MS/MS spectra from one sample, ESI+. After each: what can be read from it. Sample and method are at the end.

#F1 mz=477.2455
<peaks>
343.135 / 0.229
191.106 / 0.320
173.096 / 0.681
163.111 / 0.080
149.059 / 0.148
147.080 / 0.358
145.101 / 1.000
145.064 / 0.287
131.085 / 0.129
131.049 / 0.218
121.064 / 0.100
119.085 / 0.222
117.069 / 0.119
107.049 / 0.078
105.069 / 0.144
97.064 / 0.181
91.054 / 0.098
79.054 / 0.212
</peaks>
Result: Tentative composition C26H37O8+. Another ion of the same compound would help confirm this. Elutes at 10.6 min.
Assigned peaks: m/z 79.054 C6H7+; m/z 91.054 C7H7+; m/z 97.064 C6H9O+; m/z 105.069 C8H9+; m/z 107.049 C7H7O+; m/z 117.069 C9H9+; m/z 119.085 C9H11+; m/z 121.064 C8H9O+; m/z 131.049 C9H7O+; m/z 131.085 C10H11+; m/z 145.064 C10H9O+; m/z 145.101 C11H13+; m/z 147.080 C10H11O+; m/z 149.059 C9H9O2+; m/z 163.111 C11H15O+; m/z 173.096 C12H13O+; m/z 191.106 C12H15O2+

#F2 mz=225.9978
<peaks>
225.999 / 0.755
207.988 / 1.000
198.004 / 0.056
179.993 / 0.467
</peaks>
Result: Likely 2-(1,3-benzothiazol-2-ylsulfanyl)acetic acid, O=C(O)CSc1nc2ccccc2s1 (C9H7NO2S2, [M+H]+). Elutes at 9.7 min.
Chance of each structure for C9H7NO2S2 [M+H]+: 2-(1,3-benzothiazol-2-ylsulfanyl)acetic acid, O=C(O)CSc1nc2ccccc2s1: 0.79; other: 0.21
Assigned peaks: m/z 179.993 C8H6NS2+ loss of CH2O2; m/z 198.004 C8H8NOS2+ loss of CO; m/z 207.988 C9H6NOS2+ loss of H2O; m/z 225.999 C9H8NO2S2+ (precursor)

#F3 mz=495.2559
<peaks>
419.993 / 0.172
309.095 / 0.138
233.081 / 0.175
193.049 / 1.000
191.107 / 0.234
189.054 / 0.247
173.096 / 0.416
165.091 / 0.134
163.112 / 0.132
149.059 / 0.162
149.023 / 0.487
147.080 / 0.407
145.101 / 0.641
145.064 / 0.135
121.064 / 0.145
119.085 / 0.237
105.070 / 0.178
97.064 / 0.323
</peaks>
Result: Candidate ion formulas, none certain: C26H39O9+ 0.79. Under C26H39O9+: assigned ions: 309.095 C15H17O7+, 233.081 C13H13O4+, 193.049 C10H9O4+, 191.107 C12H15O2+, 189.054 C11H9O3+, 173.096 C12H13O+, 165.091 C10H13O2+, 163.112 C11H15O+, 149.059 C9H9O2+, 149.023 C8H5O3+, 147.080 C10H11O+, 145.101 C11H13+, 145.064 C10H9O+, 121.064 C8H9O+, 119.085 C9H11+, 105.070 C8H9+, 97.064 C6H9O+. Elutes at 11.4 min.

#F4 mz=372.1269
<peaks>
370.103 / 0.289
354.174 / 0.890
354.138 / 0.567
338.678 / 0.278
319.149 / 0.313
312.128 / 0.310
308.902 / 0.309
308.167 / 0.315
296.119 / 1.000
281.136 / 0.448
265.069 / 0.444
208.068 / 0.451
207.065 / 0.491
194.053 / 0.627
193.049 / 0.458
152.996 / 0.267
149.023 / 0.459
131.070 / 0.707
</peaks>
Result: By mass alone: 131.070 C6H11O3+. Elutes at 9.7 min.

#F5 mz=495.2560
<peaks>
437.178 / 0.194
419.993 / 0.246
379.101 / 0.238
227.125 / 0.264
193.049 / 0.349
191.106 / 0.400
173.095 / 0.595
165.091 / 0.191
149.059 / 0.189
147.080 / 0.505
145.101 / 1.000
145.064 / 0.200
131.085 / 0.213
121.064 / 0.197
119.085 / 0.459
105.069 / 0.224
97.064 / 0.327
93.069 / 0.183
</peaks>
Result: Tentative composition C26H39O9+. Elutes at 10.5 min.
Assigned peaks: m/z 93.069 C7H9+; m/z 97.064 C6H9O+; m/z 105.069 C8H9+; m/z 119.085 C9H11+; m/z 121.064 C8H9O+; m/z 131.085 C10H11+; m/z 145.064 C10H9O+; m/z 145.101 C11H13+; m/z 147.080 C10H11O+; m/z 149.059 C9H9O2+; m/z 165.091 C10H13O2+; m/z 173.095 C12H13O+; m/z 191.106 C12H15O2+; m/z 193.049 C10H9O4+; m/z 437.178 C22H29O9+ loss of C4H10

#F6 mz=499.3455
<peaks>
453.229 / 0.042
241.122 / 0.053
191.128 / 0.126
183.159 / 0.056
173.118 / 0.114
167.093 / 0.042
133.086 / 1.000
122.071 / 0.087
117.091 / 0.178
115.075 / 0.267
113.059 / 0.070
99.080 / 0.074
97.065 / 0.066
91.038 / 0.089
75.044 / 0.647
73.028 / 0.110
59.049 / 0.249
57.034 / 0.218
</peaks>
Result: Ion C24H51O10+, likely [M+H]+ of C24H50O10; structure open. Elutes at 10.5 min.
Assigned peaks: m/z 57.034 C3H5O+; m/z 59.049 C3H7O+; m/z 73.028 C3H5O2+; m/z 75.044 C3H7O2+; m/z 91.038 C3H7O3+; m/z 97.065 C6H9O+; m/z 99.080 C6H11O+; m/z 113.059 C6H9O2+; m/z 115.075 C6H11O2+; m/z 117.091 C6H13O2+; m/z 133.086 C6H13O3+; m/z 173.118 C9H17O3+; m/z 241.122 C16H17O2+

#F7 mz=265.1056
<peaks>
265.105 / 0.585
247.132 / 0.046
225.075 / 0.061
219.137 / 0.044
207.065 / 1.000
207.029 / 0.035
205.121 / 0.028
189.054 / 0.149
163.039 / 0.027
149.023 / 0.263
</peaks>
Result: Ion C14H17O5+, likely [M+H]+ of C14H16O5; structure open. Elutes at 10.2 min.
Assigned peaks: m/z 149.023 C8H5O3+; m/z 189.054 C11H9O3+ loss of C3H8O2; m/z 207.065 C11H11O4+ loss of C3H6O; m/z 225.075 C11H13O5+ loss of C3H4; m/z 265.105 C14H17O5+ (precursor)

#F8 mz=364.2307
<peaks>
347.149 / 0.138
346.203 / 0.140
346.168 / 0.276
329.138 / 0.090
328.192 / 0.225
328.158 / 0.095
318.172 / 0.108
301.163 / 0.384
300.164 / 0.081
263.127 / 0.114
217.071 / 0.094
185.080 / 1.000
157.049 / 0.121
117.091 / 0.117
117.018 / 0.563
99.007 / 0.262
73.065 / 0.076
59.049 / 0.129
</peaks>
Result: Ion C17H34NO7+, likely [M+NH4]+ of C17H30O7; structure open. Elutes at 8.6 min.
Assigned peaks: m/z 59.049 C3H7O+; m/z 73.065 C4H9O+; m/z 99.007 C4H3O3+; m/z 117.018 C4H5O4+; m/z 117.091 C6H13O2+; m/z 157.049 C7H9O4+; m/z 185.080 C9H13O4+; m/z 301.163 C15H25O6+ loss of C2H9NO

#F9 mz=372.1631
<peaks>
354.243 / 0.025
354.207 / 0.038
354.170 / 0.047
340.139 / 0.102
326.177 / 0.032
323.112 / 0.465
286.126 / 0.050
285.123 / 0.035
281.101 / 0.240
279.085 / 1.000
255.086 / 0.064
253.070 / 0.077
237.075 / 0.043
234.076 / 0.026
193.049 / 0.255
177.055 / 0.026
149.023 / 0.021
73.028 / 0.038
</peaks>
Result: Ion C17H26NO8+, likely [M+NH4]+ of C17H22O8; structure open. Elutes at 10.8 min.
Assigned peaks: m/z 193.049 C10H9O4+; m/z 237.075 C12H13O5+; m/z 253.070 C12H13O6+; m/z 255.086 C12H15O6+; m/z 279.085 C14H15O6+ loss of C3H11NO2; m/z 281.101 C14H17O6+ loss of C3H9NO2; m/z 323.112 C16H19O7+ loss of CH7NO; m/z 340.139 C16H22NO7+ loss of CH4O

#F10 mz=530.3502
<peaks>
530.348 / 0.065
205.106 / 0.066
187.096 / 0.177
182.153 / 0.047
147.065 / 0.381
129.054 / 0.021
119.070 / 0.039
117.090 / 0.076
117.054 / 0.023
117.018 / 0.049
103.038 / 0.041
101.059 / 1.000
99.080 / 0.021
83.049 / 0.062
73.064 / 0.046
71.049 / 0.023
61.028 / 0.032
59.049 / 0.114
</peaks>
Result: Ion C24H52NO11+, likely [M+NH4]+ of C24H48O11; structure open. Elutes at 10.9 min.
Assigned peaks: m/z 59.049 C3H7O+; m/z 73.064 C4H9O+; m/z 83.049 C5H7O+; m/z 101.059 C5H9O2+; m/z 103.038 C4H7O3+; m/z 117.018 C4H5O4+; m/z 117.090 C6H13O2+; m/z 147.065 C6H11O4+; m/z 182.153 C11H20NO+; m/z 187.096 C9H15O4+; m/z 205.106 C9H17O5+; m/z 530.348 C24H52NO11+ (precursor)

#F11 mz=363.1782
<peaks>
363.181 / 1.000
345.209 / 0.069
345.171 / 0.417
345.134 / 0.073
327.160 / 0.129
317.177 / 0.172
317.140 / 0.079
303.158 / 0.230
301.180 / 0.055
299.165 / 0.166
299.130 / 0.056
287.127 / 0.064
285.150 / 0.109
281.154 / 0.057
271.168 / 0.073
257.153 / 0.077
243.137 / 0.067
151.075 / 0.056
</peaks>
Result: Ion C20H27O6+, likely [M+H]+ of C20H26O6; structure open. Elutes at 10.0 min.

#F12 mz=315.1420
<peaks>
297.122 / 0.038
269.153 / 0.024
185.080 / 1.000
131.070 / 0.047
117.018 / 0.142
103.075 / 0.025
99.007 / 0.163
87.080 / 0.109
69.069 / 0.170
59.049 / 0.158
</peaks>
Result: Tentative composition C15H23O7+. Elutes at 8.7 min.
Chance of each structure for C15H22O7 [M+H]+: CC1(C)COC(=O)C=CC(=O)OCC(C)(C)COC(=O)OC1 (in silico): 0.12; other: 0.88
Assigned peaks: m/z 59.049 C3H7O+; m/z 69.069 C5H9+; m/z 87.080 C5H11O+; m/z 99.007 C4H3O3+; m/z 117.018 C4H5O4+; m/z 131.070 C6H11O3+; m/z 185.080 C9H13O4+

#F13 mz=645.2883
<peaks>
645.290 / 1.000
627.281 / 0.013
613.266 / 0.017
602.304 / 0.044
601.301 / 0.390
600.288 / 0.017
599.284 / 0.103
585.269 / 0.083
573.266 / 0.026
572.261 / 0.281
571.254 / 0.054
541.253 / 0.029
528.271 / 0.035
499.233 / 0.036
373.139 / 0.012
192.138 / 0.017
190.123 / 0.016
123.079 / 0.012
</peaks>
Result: Ion C35H41N4O8+, likely [M+H]+ of C35H40N4O8; structure open. Elutes at 10.8 min.
Assigned peaks: m/z 190.123 C12H16NO+; m/z 192.138 C12H18NO+; m/z 541.253 C29H37N2O8+; m/z 571.254 C32H35N4O6+ loss of C3H6O2; m/z 585.269 C33H37N4O6+ loss of C2H4O2; m/z 599.284 C34H39N4O6+ loss of CH2O2; m/z 601.301 C34H41N4O6+ loss of CO2; m/z 645.290 C35H41N4O8+ (precursor)

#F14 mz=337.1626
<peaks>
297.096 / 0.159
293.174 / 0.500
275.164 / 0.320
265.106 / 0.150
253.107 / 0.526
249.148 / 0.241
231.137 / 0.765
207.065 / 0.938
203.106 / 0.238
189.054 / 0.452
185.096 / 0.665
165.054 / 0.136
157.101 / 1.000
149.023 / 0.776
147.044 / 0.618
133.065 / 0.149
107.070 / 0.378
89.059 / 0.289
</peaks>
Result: Ion C18H25O6+, likely [M+H]+ of C18H24O6; structure open. Elutes at 11.5 min.
Assigned peaks: m/z 89.059 C4H9O2+; m/z 107.070 C4H11O3+; m/z 133.065 C9H9O+; m/z 147.044 C9H7O2+; m/z 149.023 C8H5O3+; m/z 157.101 C12H13+; m/z 165.054 C9H9O3+; m/z 185.096 C13H13O+; m/z 189.054 C11H9O3+; m/z 203.106 C13H15O2+; m/z 207.065 C11H11O4+; m/z 231.137 C15H19O2+; m/z 249.148 C15H21O3+ loss of C3H4O3; m/z 253.107 C13H17O5+ loss of C5H8O; m/z 265.106 C14H17O5+ loss of C4H8O; m/z 275.164 C17H23O3+ loss of CH2O3; m/z 293.174 C17H25O4+ loss of CO2

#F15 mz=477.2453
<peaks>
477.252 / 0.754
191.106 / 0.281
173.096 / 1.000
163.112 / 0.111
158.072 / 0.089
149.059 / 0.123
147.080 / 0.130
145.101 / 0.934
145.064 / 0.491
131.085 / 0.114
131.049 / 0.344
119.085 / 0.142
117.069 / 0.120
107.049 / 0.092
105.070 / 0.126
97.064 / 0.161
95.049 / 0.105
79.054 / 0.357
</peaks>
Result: Candidate ion formulas, none certain: C26H37O8+ 0.78. If right, neutral C26H36O8, [M+H]+. Under C26H37O8+: fragment formulas: 191.106 C12H15O2+, 173.096 C12H13O+, 163.112 C11H15O+, 149.059 C9H9O2+, 147.080 C10H11O+, 145.101 C11H13+, 145.064 C10H9O+, 131.085 C10H11+, 131.049 C9H7O+, 119.085 C9H11+, 117.069 C9H9+, 107.049 C7H7O+, 105.070 C8H9+, 97.064 C6H9O+, 95.049 C6H7O+, 79.054 C6H7+. Elutes at 11.4 min.

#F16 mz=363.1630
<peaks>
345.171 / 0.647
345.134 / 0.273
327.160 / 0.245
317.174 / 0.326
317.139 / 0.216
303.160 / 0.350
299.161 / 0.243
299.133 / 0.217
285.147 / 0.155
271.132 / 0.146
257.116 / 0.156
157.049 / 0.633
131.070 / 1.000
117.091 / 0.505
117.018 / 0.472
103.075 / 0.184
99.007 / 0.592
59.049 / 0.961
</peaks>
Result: Tentative composition C16H27O9+. Elutes at 8.1 min.
Assigned peaks: m/z 59.049 C3H7O+; m/z 99.007 C4H3O3+; m/z 103.075 C5H11O2+; m/z 117.018 C4H5O4+; m/z 117.091 C6H13O2+; m/z 131.070 C6H11O3+; m/z 157.049 C7H9O4+; m/z 299.133 C11H23O9+ loss of C5H4

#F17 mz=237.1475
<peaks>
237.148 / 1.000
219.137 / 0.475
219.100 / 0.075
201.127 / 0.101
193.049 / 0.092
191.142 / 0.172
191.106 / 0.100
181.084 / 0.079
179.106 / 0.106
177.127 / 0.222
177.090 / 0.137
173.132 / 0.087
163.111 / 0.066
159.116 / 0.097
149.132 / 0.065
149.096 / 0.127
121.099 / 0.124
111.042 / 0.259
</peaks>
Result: Ion C14H21O3+, likely [M+H]+ of C14H20O3; structure open. Elutes at 10.0 min.
Assigned peaks: m/z 149.096 C10H13O+ loss of C4H8O2; m/z 149.132 C11H17+ loss of C3H4O3; m/z 159.116 C12H15+ loss of C2H6O3; m/z 163.111 C11H15O+ loss of C3H6O2; m/z 173.132 C13H17+ loss of CH2O2 + H2O; m/z 177.090 C11H13O2+ loss of C3H8O; m/z 177.127 C12H17O+ loss of C2H4O2; m/z 179.106 C11H15O2+ loss of C3H6O; m/z 181.084 C10H13O3+ loss of C4H8; m/z 191.106 C12H15O2+ loss of C2H6O; m/z 191.142 C13H19O+ loss of CH2O2; m/z 201.127 C14H17O+ loss of 2 H2O; m/z 219.137 C14H19O2+ loss of H2O; m/z 237.148 C14H21O3+ (precursor)

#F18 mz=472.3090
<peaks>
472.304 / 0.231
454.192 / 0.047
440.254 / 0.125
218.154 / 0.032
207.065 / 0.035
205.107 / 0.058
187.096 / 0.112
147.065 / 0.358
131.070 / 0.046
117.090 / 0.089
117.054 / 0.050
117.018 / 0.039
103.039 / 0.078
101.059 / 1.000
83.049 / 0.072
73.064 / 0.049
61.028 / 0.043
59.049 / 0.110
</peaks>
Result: Tentative composition C21H46NO10+. This spectrum alone may not be enough to confirm it. Elutes at 9.5 min.
Chance of each structure: CCCCOCCOCCOCCOCCOCCOCCOCCOCC(=O)OC as [M+NH4]+: 0.13; COCCOCCOCCOCCOCCOCCOCCOCC(=O)OC(C)(C)C as [M+NH4]+: 0.07; COCCOCCOCCOCCOCCOCCOCCOCCOCCOCCN as [M+H]+: 0.03; other: 0.77
Assigned peaks: m/z 59.049 C3H7O+; m/z 61.028 C2H5O2+; m/z 73.064 C4H9O+; m/z 83.049 C5H7O+; m/z 101.059 C5H9O2+; m/z 103.039 C4H7O3+; m/z 117.054 C5H9O3+; m/z 117.090 C6H13O2+; m/z 131.070 C6H11O3+; m/z 147.065 C6H11O4+; m/z 187.096 C9H15O4+; m/z 205.107 C9H17O5+

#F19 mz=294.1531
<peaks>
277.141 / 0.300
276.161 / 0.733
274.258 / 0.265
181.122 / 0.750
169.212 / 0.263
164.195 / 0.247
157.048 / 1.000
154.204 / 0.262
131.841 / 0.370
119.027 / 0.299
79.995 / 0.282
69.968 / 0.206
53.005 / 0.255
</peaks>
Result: Tentative composition C12H24NO7+. Elutes at 9.6 min.

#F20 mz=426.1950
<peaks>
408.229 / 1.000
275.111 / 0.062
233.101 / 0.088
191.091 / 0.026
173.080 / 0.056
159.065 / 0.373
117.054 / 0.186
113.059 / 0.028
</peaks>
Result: Ion formula C17H32NO11+; adduct and structure open. This scan alone may not settle the call. Some main peaks are unassigned, so the spectrum may be mixed. Elutes at 8.1 min.

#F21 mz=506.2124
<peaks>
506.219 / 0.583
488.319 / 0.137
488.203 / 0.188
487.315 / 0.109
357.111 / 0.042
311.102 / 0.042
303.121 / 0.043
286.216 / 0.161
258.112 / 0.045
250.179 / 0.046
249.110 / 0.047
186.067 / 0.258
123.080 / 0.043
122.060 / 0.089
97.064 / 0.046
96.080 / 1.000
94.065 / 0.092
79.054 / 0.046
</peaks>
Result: Neutral losses: H2O to 488.203. By mass alone: 122.060 C7H8NO+, 96.080 C6H10N+, 94.065 C6H8N+. Elutes at 10.1 min.

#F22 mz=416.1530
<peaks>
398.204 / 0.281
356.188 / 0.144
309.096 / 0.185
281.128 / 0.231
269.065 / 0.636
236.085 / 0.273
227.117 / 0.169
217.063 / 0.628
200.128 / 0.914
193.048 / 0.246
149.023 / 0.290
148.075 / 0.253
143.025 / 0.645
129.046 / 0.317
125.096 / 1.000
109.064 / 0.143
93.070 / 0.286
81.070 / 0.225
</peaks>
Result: By mass alone: 148.075 C9H10NO+, 125.096 C8H13O+, 109.064 C7H9O+, 93.070 C7H9+, 81.070 C6H9+. Elutes at 10.0 min.

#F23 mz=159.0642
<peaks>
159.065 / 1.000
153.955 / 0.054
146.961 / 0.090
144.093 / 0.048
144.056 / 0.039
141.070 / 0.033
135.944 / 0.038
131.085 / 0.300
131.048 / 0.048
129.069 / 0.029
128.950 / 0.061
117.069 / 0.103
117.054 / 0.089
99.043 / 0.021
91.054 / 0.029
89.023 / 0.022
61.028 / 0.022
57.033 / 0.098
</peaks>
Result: Ion C7H11O4+, likely [M+H]+ of C7H10O4; structure open. Elutes at 8.9 min.

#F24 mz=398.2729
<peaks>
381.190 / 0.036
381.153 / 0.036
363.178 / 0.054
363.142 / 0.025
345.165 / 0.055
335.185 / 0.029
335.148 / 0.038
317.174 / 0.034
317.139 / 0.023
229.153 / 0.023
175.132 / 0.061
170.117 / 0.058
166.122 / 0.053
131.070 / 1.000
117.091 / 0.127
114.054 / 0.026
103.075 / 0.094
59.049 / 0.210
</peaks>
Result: Ion C18H40NO8+, likely [M+NH4]+ of C18H36O8; structure open. Likely class: Organooxygen compounds. Elutes at 9.7 min.
Chance of each structure for C18H36O8 [M+NH4]+: CC(O)COC(C)COC(C)COC(C)COC(C)COC(C)C(=O)O (in silico): 0.14; CC(O)COC(C)COC(C)COC(C)C(=O)OC(C)COC(C)CO: 0.05; other: 0.81
Assigned peaks: m/z 59.049 C3H7O+; m/z 103.075 C5H11O2+; m/z 117.091 C6H13O2+; m/z 131.070 C6H11O3+; m/z 166.122 C10H16NO+; m/z 170.117 C9H16NO2+; m/z 175.132 C9H19O3+

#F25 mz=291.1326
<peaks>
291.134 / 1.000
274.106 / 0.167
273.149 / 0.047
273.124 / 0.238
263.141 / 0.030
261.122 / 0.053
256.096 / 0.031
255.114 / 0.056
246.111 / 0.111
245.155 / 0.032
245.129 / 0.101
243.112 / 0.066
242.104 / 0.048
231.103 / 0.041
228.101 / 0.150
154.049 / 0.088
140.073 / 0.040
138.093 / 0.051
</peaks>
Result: Tentative composition C15H19N2O4+. This spectrum alone may not be enough to confirm it. Elutes at 7.0 min.

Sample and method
Source given for the study: environmental samples
Instrument: LTQ Orbitrap Elite
Study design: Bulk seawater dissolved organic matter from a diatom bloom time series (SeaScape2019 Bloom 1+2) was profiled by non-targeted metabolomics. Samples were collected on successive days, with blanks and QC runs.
Sample: extract: solid phase extraction, PPL 200 mg; material: bulk seawater dissolved organic matter
Project: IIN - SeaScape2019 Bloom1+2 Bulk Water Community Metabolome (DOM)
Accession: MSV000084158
